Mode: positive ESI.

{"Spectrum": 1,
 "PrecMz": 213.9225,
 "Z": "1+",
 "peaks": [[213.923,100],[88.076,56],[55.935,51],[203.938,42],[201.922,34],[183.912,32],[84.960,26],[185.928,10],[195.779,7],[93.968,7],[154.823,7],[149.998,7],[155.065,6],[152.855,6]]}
Reads as inorganic or metal-containing ion. Elutes at 2.1 min.

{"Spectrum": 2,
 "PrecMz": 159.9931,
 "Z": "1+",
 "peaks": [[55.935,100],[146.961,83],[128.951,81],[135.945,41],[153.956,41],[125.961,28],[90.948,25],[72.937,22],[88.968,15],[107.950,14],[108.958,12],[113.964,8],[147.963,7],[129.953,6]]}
Reads as inorganic or metal-containing ion. Elutes at 5.8 min.

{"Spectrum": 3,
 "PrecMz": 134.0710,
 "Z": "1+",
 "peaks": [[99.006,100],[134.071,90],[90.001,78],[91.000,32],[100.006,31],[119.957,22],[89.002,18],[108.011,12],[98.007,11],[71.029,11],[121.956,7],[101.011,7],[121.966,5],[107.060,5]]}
Composition C7H8N3+; not identified further. This scan alone may not settle the call. Much of the strong signal is not assigned to this ion. Elutes at 6.5 min.

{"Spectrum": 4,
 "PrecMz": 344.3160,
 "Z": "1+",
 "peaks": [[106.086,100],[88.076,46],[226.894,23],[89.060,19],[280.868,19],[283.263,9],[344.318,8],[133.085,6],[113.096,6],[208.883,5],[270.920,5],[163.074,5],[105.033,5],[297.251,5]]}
C20H42NO3+; most likely C20H41NO3 as [M+H]+. No structure assigned. Class: Fatty Acyls. Elutes at 8.3 min.
Structure candidates for C20H41NO3 [M+H]+, most likely first: N,N-bis(2-hydroxyethyl)hexadecanamide, CCCCCCCCCCCCCCCC(=O)N(CCO)CCO 0.24; something else 0.76
Annotated peaks: 88.076 C4H10NO+; 106.086 C4H12NO2+; 113.096 C7H13O+; 283.263 C18H35O2+ (loss of C2H7NO); 344.318 C20H42NO3+ precursor

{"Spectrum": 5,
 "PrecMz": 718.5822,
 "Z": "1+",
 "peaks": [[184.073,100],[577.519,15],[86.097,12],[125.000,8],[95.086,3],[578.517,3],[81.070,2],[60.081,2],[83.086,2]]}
Candidate ion formulas, none certain: C39H81N3O6P+ (93% of fragment height). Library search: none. Elutes at 8.3 min.

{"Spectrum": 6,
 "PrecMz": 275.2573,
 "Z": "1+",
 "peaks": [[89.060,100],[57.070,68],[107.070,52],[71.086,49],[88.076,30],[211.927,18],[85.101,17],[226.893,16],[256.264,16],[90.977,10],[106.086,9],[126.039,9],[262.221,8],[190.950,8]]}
Formula: undetermined. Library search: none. Elutes at 8.5 min.

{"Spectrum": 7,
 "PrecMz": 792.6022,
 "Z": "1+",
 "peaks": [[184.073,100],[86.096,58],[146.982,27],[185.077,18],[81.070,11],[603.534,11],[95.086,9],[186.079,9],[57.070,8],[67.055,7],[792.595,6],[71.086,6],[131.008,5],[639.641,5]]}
Formula: undetermined. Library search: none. Elutes at 8.9 min.

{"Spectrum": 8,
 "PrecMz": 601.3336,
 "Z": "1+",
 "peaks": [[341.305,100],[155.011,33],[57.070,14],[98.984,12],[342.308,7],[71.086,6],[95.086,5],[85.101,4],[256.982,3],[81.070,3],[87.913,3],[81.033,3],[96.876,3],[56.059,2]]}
Probably LPI 18:0, C27H53O12P, as [M+H]+. Elutes at 9.0 min.
Annotated peaks: 57.070 C4H9+; 71.086 C5H11+; 95.086 C7H11+; 98.984 H4O4P+; 155.011 C3H8O5P+; 341.305 C21H41O3+

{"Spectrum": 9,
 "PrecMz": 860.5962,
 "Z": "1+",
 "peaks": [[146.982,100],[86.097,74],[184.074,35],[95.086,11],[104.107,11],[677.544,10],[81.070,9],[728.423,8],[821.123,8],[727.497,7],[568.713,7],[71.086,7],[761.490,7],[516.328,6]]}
Ion formula probably C46H87NO11P+. Elutes at 9.2 min.
Annotated peaks: 71.086 C5H11+; 81.070 C6H9+; 86.097 C5H12N+; 95.086 C7H11+; 104.107 C5H14NO+; 184.074 C5H15NO4P+; 516.328 C23H51NO9P+

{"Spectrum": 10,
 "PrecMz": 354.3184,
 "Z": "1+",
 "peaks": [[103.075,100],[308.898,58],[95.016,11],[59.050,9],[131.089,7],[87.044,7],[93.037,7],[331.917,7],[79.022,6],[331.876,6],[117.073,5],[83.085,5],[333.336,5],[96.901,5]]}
Formula: undetermined. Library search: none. Elutes at 9.4 min.

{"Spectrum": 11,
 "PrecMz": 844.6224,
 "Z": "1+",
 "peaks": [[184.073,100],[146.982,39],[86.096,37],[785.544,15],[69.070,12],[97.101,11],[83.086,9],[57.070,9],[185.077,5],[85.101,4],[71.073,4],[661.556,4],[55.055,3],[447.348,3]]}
Ion formula probably C48H88NNaO7P+. Another ion of the same compound would help confirm this. Elutes at 9.6 min.
Annotated peaks: 57.070 C4H9+; 69.070 C5H9+; 83.086 C6H11+; 85.101 C6H13+; 86.096 C5H12N+; 97.101 C7H13+; 146.982 C2H5NaO4P+; 785.544 C45H79NaO7P+ (loss of C3H9N)

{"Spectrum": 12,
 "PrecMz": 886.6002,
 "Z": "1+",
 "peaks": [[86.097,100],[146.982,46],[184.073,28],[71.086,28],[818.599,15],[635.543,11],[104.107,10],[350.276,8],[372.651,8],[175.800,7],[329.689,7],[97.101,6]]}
Formula: undetermined. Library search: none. Elutes at 9.7 min.

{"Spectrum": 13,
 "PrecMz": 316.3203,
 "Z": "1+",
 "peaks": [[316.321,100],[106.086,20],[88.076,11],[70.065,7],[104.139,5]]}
C19H42NO2+; most likely C19H41NO2 as [M+H]+. No structure assigned. Elutes at 10.6 min.
Structure candidates, most likely first: 2-[2-hydroxyethyl(pentadecyl)amino]ethanol, CCCCCCCCCCCCCCCN(CCO)CCO as [M+H]+ 0.39; FA 19:0, CCCCCCCCCCCCCCCCCCC(=O)O as [M+NH4]+ 0.16; Methyl stearate, CCCCCCCCCCCCCCCCCC(=O)OC as [M+NH4]+ 0.13; something else 0.32
Annotated peaks: 70.065 C4H8N+; 88.076 C4H10NO+; 106.086 C4H12NO2+; 316.321 C19H42NO2+ precursor

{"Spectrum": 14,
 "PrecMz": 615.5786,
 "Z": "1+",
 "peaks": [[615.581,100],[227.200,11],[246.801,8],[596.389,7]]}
Composition C38H76N2NaO2+; not identified further. Another ion of the same compound would help confirm this. Elutes at 11.7 min.

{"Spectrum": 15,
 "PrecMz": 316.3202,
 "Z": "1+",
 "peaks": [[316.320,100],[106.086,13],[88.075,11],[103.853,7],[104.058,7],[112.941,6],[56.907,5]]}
Ion formula probably C19H42NO2+. Elutes at 11.8 min.

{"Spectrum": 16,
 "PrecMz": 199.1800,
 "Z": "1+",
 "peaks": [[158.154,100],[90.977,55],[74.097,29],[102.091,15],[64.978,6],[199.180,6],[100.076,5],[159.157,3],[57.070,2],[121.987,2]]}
Ion formula probably C11H23N2O+. Elutes at 12.5 min.
Annotated peaks: 74.097 C4H12N+; 100.076 C5H10NO+ (loss of C6H13N); 102.091 C5H12NO+ (loss of C6H11N); 158.154 C9H20NO+ (loss of C2H3N); 199.180 C11H23N2O+ precursor

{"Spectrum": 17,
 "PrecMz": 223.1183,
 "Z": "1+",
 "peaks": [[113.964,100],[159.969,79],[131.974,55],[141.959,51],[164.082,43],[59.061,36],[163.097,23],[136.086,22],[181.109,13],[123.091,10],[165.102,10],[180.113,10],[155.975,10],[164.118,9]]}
Losses from the precursor: C2H2O to 181.109, C2H4O2 to 163.097. Formula: undetermined. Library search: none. Elutes at 12.7 min.

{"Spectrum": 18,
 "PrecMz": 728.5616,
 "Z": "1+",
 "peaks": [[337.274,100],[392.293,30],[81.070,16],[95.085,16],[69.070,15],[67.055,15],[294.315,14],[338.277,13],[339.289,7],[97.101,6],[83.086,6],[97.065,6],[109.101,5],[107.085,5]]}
Composition C41H79NO7P+; not identified further. Class: Glycerophospholipids. This scan alone may not settle the call. Elutes at 12.9 min.
Annotated peaks: 67.055 C5H7+; 69.070 C5H9+; 81.070 C6H9+; 83.086 C6H11+; 95.085 C7H11+; 97.065 C6H9O+; 97.101 C7H13+; 107.085 C8H11+; 109.101 C8H13+; 294.315 C20H40N+; 337.274 C21H37O3+; 339.289 C21H39O3+

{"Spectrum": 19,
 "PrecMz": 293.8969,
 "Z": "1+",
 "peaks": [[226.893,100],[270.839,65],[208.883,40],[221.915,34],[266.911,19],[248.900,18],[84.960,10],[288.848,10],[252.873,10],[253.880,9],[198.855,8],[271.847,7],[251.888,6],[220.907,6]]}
Reads as inorganic or metal-containing ion. Elutes at 13.3 min.

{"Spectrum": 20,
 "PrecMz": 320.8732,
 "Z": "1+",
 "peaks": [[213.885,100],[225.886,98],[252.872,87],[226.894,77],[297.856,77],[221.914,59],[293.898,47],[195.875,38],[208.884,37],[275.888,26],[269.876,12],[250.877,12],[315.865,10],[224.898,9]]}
Reads as inorganic or metal-containing ion. Elutes at 13.3 min.

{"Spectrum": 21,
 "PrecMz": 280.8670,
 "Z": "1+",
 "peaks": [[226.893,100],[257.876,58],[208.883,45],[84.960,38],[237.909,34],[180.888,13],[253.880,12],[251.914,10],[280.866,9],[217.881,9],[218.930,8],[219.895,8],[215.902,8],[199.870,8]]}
Reads as inorganic or metal-containing ion. Elutes at 13.5 min.

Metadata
Acquired on: Q Exactive
Method: Luna 1.6 um C18 PS
Run type: blank
Dataset: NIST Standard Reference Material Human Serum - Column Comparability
